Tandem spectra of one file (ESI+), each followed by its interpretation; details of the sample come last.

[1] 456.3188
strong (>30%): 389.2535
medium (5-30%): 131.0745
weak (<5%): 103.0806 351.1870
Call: Likely formula C21H42O9 ([M+NH4]+, ion C21H46NO9+). A better scan would help confirm this. Confidence 0.73. tR 4.8 min.

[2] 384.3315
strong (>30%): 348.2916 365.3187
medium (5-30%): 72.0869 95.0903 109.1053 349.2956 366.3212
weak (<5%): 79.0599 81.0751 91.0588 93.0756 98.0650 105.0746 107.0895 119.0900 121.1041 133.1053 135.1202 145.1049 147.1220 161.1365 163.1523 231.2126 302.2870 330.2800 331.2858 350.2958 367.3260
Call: Best ion formula, uncertain: C22H43N2O3+. The selected precursor is its M+1 isotope peak. Confidence 0.56. tR 5.1 min.

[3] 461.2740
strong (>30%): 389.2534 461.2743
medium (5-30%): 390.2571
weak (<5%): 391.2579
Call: Likely formula C21H42O9 ([M+Na]+, ion C21H42NaO9+). Confidence 0.78. tR 4.8 min.
Possible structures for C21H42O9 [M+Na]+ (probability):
- CC(O)COC(C)COC(C)COC(C)COC(C)COC(C)COCCC(=O)O (0.24)
- CC(O)COC(C)COC(C)COC(C)COC(C)COC(C)COC(C)C(=O)O (in silico) (0.11)
- not listed (0.65)

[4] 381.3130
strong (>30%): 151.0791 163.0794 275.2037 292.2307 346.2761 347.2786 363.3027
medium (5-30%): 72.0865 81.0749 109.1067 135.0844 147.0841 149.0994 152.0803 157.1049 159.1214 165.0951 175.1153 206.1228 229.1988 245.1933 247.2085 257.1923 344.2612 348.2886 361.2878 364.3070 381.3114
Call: Best ion formula, uncertain: C22H41N2O3+. A better scan would help confirm this. Much of the strong signal is not assigned to this ion. tR 5.3 min.

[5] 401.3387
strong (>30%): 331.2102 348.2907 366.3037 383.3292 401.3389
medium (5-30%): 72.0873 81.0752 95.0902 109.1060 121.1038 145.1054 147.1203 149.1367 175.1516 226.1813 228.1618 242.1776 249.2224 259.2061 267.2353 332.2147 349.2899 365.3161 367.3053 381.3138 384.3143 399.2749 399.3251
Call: Likely formula C22H44N2O4 ([M+H]+, ion C22H45N2O4+). Confidence 0.91. tR 4.7 min.
Fragment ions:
- 226.1813 C13H24NO2+ (C9H21NO2 lost)
- 228.1618 C12H22NO3+ (C10H23NO lost)
- 242.1776 C13H24NO3+ (C9H21NO lost)
- 267.2353 C17H31O2+ (C5H14N2O2 lost)
- 348.2907 C22H38NO2+ (2 H2O + NH3 lost)
- 349.2899 C21H37N2O2+ (CH8O2 lost)
- 365.3161 C22H41N2O2+ (2 H2O lost)
- 366.3037 C22H40NO3+ (H2O + NH3 lost)
- 383.3292 C22H43N2O3+ (H2O lost)
- 384.3143 C22H42NO4+ (NH3 lost)
- 401.3389 precursor

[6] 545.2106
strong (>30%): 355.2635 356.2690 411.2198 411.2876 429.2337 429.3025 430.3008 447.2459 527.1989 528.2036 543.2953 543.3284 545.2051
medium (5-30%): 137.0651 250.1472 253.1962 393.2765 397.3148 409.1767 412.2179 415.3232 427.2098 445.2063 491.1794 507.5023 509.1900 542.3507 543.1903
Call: Mass differences fit H2O to 527.1989, 2 H2O to 509.1900, 3 H2O to 491.1794. tR 4.8 min.

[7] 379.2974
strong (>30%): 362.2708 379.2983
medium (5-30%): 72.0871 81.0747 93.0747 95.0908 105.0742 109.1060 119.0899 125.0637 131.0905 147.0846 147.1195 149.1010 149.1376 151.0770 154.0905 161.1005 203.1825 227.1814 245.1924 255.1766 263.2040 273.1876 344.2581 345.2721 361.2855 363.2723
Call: Best ion formula, uncertain: C22H39N2O3+. tR 5.0 min.

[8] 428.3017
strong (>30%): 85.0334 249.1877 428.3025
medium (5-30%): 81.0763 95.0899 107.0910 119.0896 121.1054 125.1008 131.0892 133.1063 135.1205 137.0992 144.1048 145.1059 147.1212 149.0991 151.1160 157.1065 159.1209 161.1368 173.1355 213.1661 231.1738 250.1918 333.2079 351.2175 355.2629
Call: Best ion formula, uncertain: C23H42NO6+. A better scan would help confirm this. Much of the strong signal is not assigned to this ion. tR 5.1 min.

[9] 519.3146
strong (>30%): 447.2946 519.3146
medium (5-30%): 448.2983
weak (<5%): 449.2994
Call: Best ion formula, uncertain: C24H48NaO10+. This ion alone may not settle the call. Confidence 0.70. tR 5.1 min.

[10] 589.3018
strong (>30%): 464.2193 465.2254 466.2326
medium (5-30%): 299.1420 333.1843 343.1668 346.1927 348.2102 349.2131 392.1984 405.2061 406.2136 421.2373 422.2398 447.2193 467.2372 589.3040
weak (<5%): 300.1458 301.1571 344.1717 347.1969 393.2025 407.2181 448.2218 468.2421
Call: Likely formula C33H40N4O6 ([M+H]+, ion C33H41N4O6+). Class: Tetrapyrroles and derivatives. Confidence 0.87. tR 4.9 min.
Fragment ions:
- 299.1420 C17H19N2O3+
- 343.1668 C19H23N2O4+
- 346.1927 C22H24N3O+
- 348.2102 C22H26N3O+
- 392.1984 C23H26N3O3+ (C10H15NO3 lost)
- 406.2136 C24H28N3O3+ (C9H13NO3 lost)
- 447.2193 C28H31O5+ (C5H10N4O lost)
- 464.2193 C26H30N3O5+ (C7H11NO lost)
- 466.2326 C26H32N3O5+ (C7H9NO lost)
- 589.3040 precursor
Possible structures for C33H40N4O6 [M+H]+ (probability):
- CC=C1C(=CC2=NC(=Cc3[nH]c(CC4NC(=O)C(CC)=C4C)c(C)c3CCC(=O)O)C(CCC(=O)O)=C2C)NC(=O)C1C (in silico) (0.13)
- not listed (0.87)

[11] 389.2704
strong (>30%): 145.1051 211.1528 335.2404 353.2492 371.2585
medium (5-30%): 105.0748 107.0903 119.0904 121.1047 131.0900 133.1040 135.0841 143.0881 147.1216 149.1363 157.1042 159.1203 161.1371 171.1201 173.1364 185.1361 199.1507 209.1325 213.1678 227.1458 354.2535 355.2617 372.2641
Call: Composition C24H37O4+; not identified further. A better scan would help confirm this. Much of the strong signal is not assigned to this ion. tR 4.7 min.

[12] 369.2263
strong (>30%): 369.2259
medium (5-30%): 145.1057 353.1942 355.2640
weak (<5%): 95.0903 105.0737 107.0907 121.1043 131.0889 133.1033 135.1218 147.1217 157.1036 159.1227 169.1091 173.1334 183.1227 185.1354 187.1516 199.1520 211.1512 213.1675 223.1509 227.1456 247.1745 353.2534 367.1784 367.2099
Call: Best ion formula, uncertain: C18H34NaO6+. This ion alone may not settle the call. tR 4.7 min.

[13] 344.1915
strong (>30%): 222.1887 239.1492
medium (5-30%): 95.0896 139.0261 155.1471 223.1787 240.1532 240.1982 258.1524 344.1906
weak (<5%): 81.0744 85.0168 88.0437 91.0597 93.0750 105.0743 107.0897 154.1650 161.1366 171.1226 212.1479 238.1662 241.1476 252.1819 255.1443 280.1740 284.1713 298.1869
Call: Best ion formula, uncertain: C13H30NO9+. This spectrum alone may not be enough to confirm it. Confidence 0.55. tR 5.2 min.
Fragment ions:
- 239.1492 C10H23O6+ (C3H7NO3 lost)
- 344.1906 precursor

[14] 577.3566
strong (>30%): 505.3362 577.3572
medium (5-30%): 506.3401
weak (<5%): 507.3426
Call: Likely formula C27H54O11 ([M+Na]+, ion C27H54NaO11+). Class: Organooxygen compounds. This ion alone may not settle the call. Confidence 0.82. tR 5.5 min.

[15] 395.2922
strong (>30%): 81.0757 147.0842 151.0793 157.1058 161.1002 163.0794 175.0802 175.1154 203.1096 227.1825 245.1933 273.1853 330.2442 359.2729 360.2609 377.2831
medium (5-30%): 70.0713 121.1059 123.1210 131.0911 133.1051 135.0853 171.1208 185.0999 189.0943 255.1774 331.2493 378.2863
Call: Composition C22H39N2O4+; not identified further. A better scan would help confirm this. Much of the strong signal is not assigned to this ion. tR 4.9 min.

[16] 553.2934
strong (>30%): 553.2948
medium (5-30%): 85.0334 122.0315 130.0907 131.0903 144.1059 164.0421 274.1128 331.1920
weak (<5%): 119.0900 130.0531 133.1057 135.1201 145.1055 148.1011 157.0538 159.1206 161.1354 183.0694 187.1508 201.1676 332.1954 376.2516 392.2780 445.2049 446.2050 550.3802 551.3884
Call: Unassigned. tR 5.1 min.

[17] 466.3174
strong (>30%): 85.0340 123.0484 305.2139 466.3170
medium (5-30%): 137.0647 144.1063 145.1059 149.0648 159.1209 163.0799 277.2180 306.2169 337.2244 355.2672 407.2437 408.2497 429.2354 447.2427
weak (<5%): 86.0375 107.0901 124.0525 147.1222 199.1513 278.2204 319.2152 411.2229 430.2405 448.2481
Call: Composition C26H44NO6+; not identified further. tR 5.3 min.

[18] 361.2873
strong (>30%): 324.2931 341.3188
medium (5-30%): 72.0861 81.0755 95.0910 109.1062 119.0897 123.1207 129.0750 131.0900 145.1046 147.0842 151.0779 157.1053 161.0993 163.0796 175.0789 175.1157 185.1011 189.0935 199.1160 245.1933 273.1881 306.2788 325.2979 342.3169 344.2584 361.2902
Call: Composition C22H37N2O2+; not identified further. A better scan would help confirm this. Much of the strong signal is not assigned to this ion. tR 5.1 min.

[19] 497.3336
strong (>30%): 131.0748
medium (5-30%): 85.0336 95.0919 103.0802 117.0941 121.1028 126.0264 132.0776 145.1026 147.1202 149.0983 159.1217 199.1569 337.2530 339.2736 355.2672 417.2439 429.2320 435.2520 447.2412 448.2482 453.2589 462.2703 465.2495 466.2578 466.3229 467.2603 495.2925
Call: No confident match or formula. tR 5.2 min.

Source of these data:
Organism or sample type: Mus musculus
Mass spectrometer: impact
Preparation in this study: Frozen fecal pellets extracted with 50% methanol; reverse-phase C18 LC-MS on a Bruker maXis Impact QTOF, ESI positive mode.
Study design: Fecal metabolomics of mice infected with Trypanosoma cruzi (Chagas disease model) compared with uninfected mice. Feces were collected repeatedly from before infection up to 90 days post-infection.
Treatment: uninfected control
Extract: 50% methanol
Time: day 7 post-infection
Health: healthy
Infection phase: post
Material: feces
Method: LC-MS C18 positive ESI, maXis Impact
Latitude and longitude as deposited: 32.84 N, 117.26 W
